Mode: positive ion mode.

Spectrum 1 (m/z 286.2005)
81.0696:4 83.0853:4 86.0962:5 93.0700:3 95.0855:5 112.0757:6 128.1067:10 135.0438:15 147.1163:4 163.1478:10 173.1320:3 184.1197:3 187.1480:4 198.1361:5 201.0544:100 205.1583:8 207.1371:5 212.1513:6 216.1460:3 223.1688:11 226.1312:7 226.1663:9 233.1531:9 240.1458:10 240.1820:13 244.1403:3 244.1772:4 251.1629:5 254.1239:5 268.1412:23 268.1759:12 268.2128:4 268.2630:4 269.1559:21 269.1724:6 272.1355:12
Best ion formula, uncertain: C15H28NO4+. Some main peaks are unassigned, so the spectrum may be mixed. tR 1076 s.

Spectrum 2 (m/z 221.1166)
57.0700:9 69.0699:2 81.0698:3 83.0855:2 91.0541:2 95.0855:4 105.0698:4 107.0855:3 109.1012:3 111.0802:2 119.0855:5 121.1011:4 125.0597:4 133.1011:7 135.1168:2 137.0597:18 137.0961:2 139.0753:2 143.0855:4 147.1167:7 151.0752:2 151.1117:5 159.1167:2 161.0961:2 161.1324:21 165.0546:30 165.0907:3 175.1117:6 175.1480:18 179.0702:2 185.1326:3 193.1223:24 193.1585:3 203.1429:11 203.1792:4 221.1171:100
The ion is C13H17O3+. This scan alone may not settle the call. Confidence 0.98. tR 1080 s.
Peaks: 57.0700: C4H9+; 69.0699: C5H9+; 81.0698: C6H9+; 83.0855: C6H11+; 91.0541: C7H7+; 95.0855: C7H11+; 105.0698: C8H9+; 107.0855: C8H11+; 109.1012: C8H13+; 111.0802: C7H11O+; 119.0855: C9H11+; 121.1011: C9H13+; 125.0597: C7H9O2+; 133.1011: C10H13+; 135.1168: C10H15+; 137.0597: C8H9O2+; 137.0961: C9H13O+; 139.0753: C8H11O2+; 143.0855: C11H11+; 147.1167: C11H15+; 151.0752: C9H11O2+; 151.1117: C10H15O+; 159.1167: C12H15+; 161.0961: C11H13O+; 165.0546: C9H9O3+; 165.0907: C10H13O2+; 175.1117: C12H15O+; 179.0702: C10H11O3+; 193.1223: C12H17O2+; 221.1171: C13H17O3+ precursor

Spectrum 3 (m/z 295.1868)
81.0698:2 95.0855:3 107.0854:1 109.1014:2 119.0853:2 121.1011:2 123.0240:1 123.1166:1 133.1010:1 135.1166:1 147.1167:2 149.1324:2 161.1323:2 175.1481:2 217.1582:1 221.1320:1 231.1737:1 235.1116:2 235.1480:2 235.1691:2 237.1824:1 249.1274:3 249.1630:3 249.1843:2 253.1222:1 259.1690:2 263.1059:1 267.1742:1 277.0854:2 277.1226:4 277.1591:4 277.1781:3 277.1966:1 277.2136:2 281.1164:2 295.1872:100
Best ion formula, uncertain: C15H28NaO4+. Another ion of the same compound would help confirm this. Confidence 0.51. tR 1081 s.
Peaks: 81.0698: C6H9+; 95.0855: C7H11+; 107.0854: C8H11+; 109.1014: C8H13+; 119.0853: C9H11+; 121.1011: C9H13+; 123.1166: C9H15+; 133.1010: C10H13+; 135.1166: C10H15+; 147.1167: C11H15+; 149.1324: C11H17+; 161.1323: C12H17+; 175.1481: C13H19+; 217.1582: C15H21O+; 235.1691: C15H23O2+; 237.1824: C13H26NaO2+; 277.1781: C15H26NaO3+; 295.1872: C15H28NaO4+ precursor

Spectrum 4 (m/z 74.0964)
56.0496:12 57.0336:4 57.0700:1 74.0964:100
Best ion formula, uncertain: C4H12N+. tR 1081 s.

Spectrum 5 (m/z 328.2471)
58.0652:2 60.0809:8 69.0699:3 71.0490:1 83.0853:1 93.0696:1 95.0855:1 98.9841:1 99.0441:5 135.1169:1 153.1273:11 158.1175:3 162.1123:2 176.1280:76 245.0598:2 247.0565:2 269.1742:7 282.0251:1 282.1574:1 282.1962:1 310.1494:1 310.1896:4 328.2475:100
C18H34NO4+; most likely C18H34NO4 as [M]+. No structure assigned. Confidence 0.79. tR 1083 s.
Peaks: 60.0809: C3H10N+; 69.0699: C5H9+; 99.0441: C5H7O2+; 153.1273: C10H17O+; 158.1175: C8H16NO2+; 176.1280: C8H18NO3+; 269.1742: C15H25O4+; 328.2475: C18H34NO4+ precursor
Possible structures for C18H34NO4 [M]+ (probability): CCCCCCCC=CC(=O)OC(CC[N+](C)(C)C)CC(=O)O (in silico): 19%; other: 81%

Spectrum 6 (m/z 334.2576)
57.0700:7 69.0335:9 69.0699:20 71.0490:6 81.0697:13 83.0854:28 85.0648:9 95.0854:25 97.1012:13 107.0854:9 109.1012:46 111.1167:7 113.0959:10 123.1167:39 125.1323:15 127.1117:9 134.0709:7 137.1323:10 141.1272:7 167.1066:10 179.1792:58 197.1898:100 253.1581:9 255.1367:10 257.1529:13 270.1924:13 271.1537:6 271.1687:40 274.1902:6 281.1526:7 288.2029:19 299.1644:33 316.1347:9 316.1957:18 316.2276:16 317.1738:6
Fragments with one fitting formula: 137.1323 C10H17+, 134.0709 C7H8N3+, 125.1323 C9H17+, 123.1167 C9H15+, 111.1167 C8H15+, 109.1012 C8H13+, 107.0854 C8H11+, 97.1012 C7H13+, 95.0854 C7H11+, 83.0854 C6H11+, 81.0697 C6H9+, 69.0699 C5H9+, 57.0700 C4H9+. Candidate ion formulas, none certain: C17H36NO5+ 0.12. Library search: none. tR 1087 s.

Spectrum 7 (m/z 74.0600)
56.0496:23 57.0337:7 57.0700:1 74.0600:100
Best ion formula, uncertain: C3H8NO+. Confidence 0.89. tR 1091 s.
Peaks: 56.0496: C3H6N+; 57.0337: C3H5O+; 74.0600: C3H8NO+ precursor
Possible structures for C3H7NO [M+H]+ (probability): 2-aminoprop-2-en-1-ol, C=C(N)CO: 15%; N-Methylacetamide, CNC(C)=O: 11%; Propanamide, CCC(N)=O: 9%; 3-aminoprop-2-en-1-ol, NC=CCO: 8%; Aminoacetone, CC(=O)CN: 7%; other: 50%

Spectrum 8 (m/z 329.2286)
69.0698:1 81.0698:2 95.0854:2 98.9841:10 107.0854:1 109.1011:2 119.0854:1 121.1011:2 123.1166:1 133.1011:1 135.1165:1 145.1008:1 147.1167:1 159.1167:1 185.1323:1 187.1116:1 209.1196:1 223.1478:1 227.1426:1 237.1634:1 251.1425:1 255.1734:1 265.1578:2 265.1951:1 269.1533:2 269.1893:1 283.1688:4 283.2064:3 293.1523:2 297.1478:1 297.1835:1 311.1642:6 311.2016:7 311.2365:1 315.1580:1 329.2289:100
Best ion formula, uncertain: C16H34NaO5+. Another ion of the same compound would help confirm this. tR 1092 s.

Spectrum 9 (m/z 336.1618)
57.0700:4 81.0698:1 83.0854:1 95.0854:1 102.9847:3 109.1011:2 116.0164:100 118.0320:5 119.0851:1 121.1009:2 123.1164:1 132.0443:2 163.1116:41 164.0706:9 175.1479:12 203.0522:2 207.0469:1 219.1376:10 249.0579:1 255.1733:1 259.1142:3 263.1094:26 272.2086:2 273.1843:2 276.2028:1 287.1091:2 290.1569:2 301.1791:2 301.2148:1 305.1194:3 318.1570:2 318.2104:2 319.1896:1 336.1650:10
C18H26NO3S+; most likely C18H25NO3S as [M+H]+. No structure assigned. Confidence 0.81. tR 1101 s.
Peaks: 57.0700: C4H9+; 116.0164: C4H6NOS+; 118.0320: C4H8NOS+; 163.1116: C11H15O+; 164.0706: C9H10NO2+; 175.1479: C13H19+; 219.1376: C14H19O2+; 263.1094: C15H19O2S+; 336.1650: C18H26NO3S+ precursor

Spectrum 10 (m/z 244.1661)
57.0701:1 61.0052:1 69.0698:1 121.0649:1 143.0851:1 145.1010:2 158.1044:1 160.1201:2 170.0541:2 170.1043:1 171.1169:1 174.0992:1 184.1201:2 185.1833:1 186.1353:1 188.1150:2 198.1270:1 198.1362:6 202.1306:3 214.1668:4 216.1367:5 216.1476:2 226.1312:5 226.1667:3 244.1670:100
Fragments with one fitting formula: 69.0698 C5H9+, 57.0701 C4H9+. Formula: undetermined. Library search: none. tR 1110 s.

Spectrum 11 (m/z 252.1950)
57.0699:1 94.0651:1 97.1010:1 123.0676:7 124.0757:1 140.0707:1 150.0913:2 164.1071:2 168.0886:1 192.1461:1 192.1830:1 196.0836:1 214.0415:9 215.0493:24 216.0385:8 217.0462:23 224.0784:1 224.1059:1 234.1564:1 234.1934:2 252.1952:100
The ion is C15H26NO2+. Another ion of the same compound would help confirm this. tR 1112 s.

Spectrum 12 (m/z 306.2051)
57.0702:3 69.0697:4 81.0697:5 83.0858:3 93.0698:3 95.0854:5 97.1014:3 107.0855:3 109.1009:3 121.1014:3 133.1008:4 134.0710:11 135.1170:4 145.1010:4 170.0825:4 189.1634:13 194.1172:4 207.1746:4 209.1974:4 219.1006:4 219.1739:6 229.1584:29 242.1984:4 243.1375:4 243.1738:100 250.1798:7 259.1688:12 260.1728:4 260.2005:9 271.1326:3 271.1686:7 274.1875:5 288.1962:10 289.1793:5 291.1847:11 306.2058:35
Best ion formula, uncertain: C18H28NO3+. This scan alone may not settle the call. Confidence 0.81. tR 1118 s.
Peaks: 81.0697: C6H9+; 95.0854: C7H11+; 133.1008: C10H13+; 189.1634: C14H21+; 194.1172: C11H16NO2+; 219.1739: C15H23O+; 229.1584: C16H21O+; 243.1738: C17H23O+; 250.1798: C15H24NO2+; 259.1688: C17H23O2+; 260.2005: C17H26NO+; 271.1686: C18H23O2+; 288.1962: C18H26NO2+; 289.1793: C18H25O3+; 306.2058: C18H28NO3+ precursor

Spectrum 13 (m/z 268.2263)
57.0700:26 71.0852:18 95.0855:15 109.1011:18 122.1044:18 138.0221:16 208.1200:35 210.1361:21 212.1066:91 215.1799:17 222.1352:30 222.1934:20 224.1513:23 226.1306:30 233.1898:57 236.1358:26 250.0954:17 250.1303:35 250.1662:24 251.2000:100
The ion is C16H30NO2+. tR 1124 s.

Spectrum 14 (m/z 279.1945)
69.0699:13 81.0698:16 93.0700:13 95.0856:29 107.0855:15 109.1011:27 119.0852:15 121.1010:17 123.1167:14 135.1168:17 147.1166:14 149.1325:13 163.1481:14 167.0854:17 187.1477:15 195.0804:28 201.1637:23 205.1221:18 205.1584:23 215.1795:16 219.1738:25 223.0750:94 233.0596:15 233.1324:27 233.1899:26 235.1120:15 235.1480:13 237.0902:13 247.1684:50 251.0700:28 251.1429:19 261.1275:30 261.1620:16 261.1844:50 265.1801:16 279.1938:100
The ion is C17H27O3+. Confidence 0.93. tR 1125 s.
Peaks: 69.0699: C5H9+; 81.0698: C6H9+; 93.0700: C7H9+; 95.0856: C7H11+; 107.0855: C8H11+; 109.1011: C8H13+; 119.0852: C9H11+; 121.1010: C9H13+; 123.1167: C9H15+; 135.1168: C10H15+; 147.1166: C11H15+; 149.1325: C11H17+; 163.1481: C12H19+; 187.1477: C14H19+; 201.1637: C15H21+; 205.1221: C13H17O2+; 205.1584: C14H21O+; 215.1795: C16H23+; 219.1738: C15H23O+; 233.1899: C16H25O+; 247.1684: C16H23O2+; 261.1844: C17H25O2+; 265.1801: C16H25O3+; 279.1938: C17H27O3+ precursor

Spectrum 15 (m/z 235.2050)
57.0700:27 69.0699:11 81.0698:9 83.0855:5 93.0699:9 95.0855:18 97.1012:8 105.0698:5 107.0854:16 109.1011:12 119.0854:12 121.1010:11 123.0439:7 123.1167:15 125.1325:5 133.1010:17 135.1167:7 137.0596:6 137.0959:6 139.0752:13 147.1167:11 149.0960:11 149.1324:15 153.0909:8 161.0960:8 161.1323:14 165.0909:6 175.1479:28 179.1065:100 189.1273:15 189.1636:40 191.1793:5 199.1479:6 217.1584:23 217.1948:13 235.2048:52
The ion is C16H27O+. Confidence 1.00. tR 1130 s.
Peaks: 57.0700: C4H9+; 69.0699: C5H9+; 81.0698: C6H9+; 83.0855: C6H11+; 93.0699: C7H9+; 95.0855: C7H11+; 97.1012: C7H13+; 105.0698: C8H9+; 107.0854: C8H11+; 109.1011: C8H13+; 119.0854: C9H11+; 121.1010: C9H13+; 123.1167: C9H15+; 125.1325: C9H17+; 133.1010: C10H13+; 135.1167: C10H15+; 137.0959: C9H13O+; 147.1167: C11H15+; 149.0960: C10H13O+; 149.1324: C11H17+; 161.1323: C12H17+; 175.1479: C13H19+; 189.1636: C14H21+; 191.1793: C14H23+; 217.1948: C16H25+; 235.2048: C16H27O+ precursor

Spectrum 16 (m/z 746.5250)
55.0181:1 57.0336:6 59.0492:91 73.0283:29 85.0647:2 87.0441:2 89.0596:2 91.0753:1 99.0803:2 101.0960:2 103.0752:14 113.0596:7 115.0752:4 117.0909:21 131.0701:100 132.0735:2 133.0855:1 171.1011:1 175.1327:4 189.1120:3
[M+NH4]+ of C36H72O14; best candidate, uncertain: CC(O)COC(C)COC(C)COC(C)COC(C)COC(C)COC(C)COC(C)COC(C)COC(C)COC(C)COCCC(=O)O. Confidence 0.66. tR 1133 s.
Peaks: 57.0336: C3H5O+; 59.0492: C3H7O+; 73.0283: C3H5O2+; 103.0752: C5H11O2+; 113.0596: C6H9O2+; 117.0909: C6H13O2+; 131.0701: C6H11O3+; 175.1327: C9H19O3+
Possible structures for C36H72O14 [M+NH4]+ (probability): CC(O)COC(C)COC(C)COC(C)COC(C)COC(C)COC(C)COC(C)COC(C)COC(C)COC(C)COCCC(=O)O: 66%; other: 34%

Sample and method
MS platform: Q Exactive HF
Setting: river, Luxembourg monitoring
Extract: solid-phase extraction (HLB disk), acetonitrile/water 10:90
Material: river surface water
Method: LC-HRMS Q Exactive HF, positive mode
Study: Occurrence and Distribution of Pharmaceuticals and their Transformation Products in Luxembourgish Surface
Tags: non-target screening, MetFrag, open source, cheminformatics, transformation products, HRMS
